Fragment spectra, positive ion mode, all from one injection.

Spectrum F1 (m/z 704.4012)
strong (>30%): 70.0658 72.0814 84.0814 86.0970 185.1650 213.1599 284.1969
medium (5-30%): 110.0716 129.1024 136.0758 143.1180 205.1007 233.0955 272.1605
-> Fragments with one fitting formula: 143.1180 C7H15N2O+, 136.0758 C8H10NO+, 110.0716 C5H8N3+. Possible markers: 136.0758 (tyrosine immonium), 110.0716 (histidine immonium). Formula: undetermined. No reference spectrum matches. Eluted at 688 s.

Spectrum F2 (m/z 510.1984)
strong (>30%): 70.0658 [C4H8N+] 116.0709 [C5H10NO2+] 130.0653 [C9H8N+] 367.1400 [C19H19N4O4+]
medium (5-30%): 114.0553 [C5H8NO2+] 159.0918 [C10H11N2+] 170.0601 [C11H8NO+] 221.0710 [C14H9N2O+] 256.1081 [C14H14N3O2+] 284.1030 [C15H14N3O3+] 285.1234 [C16H17N2O3+] 335.1349 [C15H19N4O5+] 349.1295 395.1350 [C20H19N4O5+]
-> Likely formula C25H27N5O7 ([M+H]+, ion C25H28N5O7+). Likely class: Carboxylic acids and derivatives. Eluted at 690 s.

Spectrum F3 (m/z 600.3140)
strong (>30%): 74.0970 [C4H12N+] 116.0709 [C5H10NO2+] 159.0917 [C10H11N2+]
medium (5-30%): 70.0658 [C4H8N+] 130.0653 [C9H8N+] 160.0951 187.0867 [C11H11N2O+] 285.1233 [C16H17N2O3+] 302.1499 [C16H20N3O3+] 367.1400 [C19H19N4O4+] 384.1665 [C19H22N5O4+] 394.1510 [C20H20N5O4+] 395.1349 [C20H19N4O5+]
weak (<5%): 412.1614 [C20H22N5O5+]
-> Likely formula C29H38N6O7 ([M+NH4]+, ion C29H42N7O7+). Eluted at 692 s.

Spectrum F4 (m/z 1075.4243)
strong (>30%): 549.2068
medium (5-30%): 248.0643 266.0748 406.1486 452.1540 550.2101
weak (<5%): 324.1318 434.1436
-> The ion is C50H60N12NaO14+. This ion alone may not settle the call. Much of the strong signal is not assigned to this ion. Eluted at 694 s.

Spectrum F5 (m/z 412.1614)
strong (>30%): 159.0918 [C10H11N2+]
medium (5-30%): 84.0450 [C4H6NO+] 130.0653 [C9H8N+] 160.0951 181.0609 [C8H9N2O3+] 187.0867 [C11H11N2O+] 188.0707 [C11H10NO2+] 208.0718 [C9H10N3O3+] 221.0711 [C14H9N2O+] 256.1081 [C14H14N3O2+] 266.0925 [C15H12N3O2+] 284.1031 [C15H14N3O3+] 367.1402 [C19H19N4O4+] 395.1351 [C20H19N4O5+]
-> Tentatively NC(=O)CC(NC(=O)C1CCC(=O)N1)C(=O)NC(Cc1c[nH]c2ccccc12)C(=O)O or a related isomer (C20H23N5O6, [M+H-H2O]+). Eluted at 695 s.
Ranked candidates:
  NC(=O)CC(NC(=O)C1CCC(=O)N1)C(=O)NC(Cc1c[nH]c2ccccc12)C(=O)O as [M+H-H2O]+ (0.09)
  NC(=O)CC(NC(=O)C(N)CCC(=O)O)C(=O)NC(Cc1c[nH]c2ccccc12)C(=O)O as [M+H-2H2O]+ (0.04)
  other (0.87)

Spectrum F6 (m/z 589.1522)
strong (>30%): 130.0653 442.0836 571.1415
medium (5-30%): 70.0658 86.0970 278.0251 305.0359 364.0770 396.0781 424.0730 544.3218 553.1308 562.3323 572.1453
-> Neutral losses: H2O to 571.1415, 2 H2O to 553.1308. Fragments with one fitting formula: 130.0653 C9H8N+, 86.0970 C5H12N+. Possible markers: 130.0653 (indole methylene), 86.0970 (leucine or isoleucine immonium). Tentative formulas, best first: C35H26ClN2O5+ (67% of fragment height). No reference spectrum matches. Eluted at 704 s.

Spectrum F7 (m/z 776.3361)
strong (>30%): 70.0658 [C4H8N+] 110.0716 [C5H8N3+]
medium (5-30%): 84.0813 [C5H10N+] 86.0970 [C5H12N+] 101.0714 [C4H9N2O+] 120.0810 [C8H10N+] 129.1024 136.0758 [C8H10NO+] 221.1033 [C10H13N4O2+] 251.0679 [C12H7N6O+] 285.1346 [C15H17N4O2+] 390.1771 496.2303 524.2252
-> Ion formula probably C37H46N9O10+. Likely class: Polypeptides. Eluted at 707 s.

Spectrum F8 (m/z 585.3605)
strong (>30%): 70.0658 [C4H8N+] 129.1024 226.1550 [C11H20N3O2+] 357.2495 [C17H33N4O4+]
medium (5-30%): 84.0813 [C5H10N+] 86.0970 [C5H12N+] 201.1234 [C9H17N2O3+] 227.1583 244.1656 [C11H22N3O3+] 260.1968 [C12H26N3O3+] 358.2528 585.3605 [precursor]
weak (<5%): 99.0921 [C5H11N2+] 339.2390
-> Likely formula C27H48N6O8 ([M+H]+, ion C27H49N6O8+). Eluted at 708 s.

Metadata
Organism: Vipera
Acquired on: Q Exactive HF
Study design: Top-down proteomics of venoms from twelve Turkish viper species. Each venom was analysed native and after reduction with TCEP to characterise venom proteoforms including disulfide-bonded ones.
Preparation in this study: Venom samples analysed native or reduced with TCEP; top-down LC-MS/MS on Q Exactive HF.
Material: venom
Treatment: reduced with TCEP
Title: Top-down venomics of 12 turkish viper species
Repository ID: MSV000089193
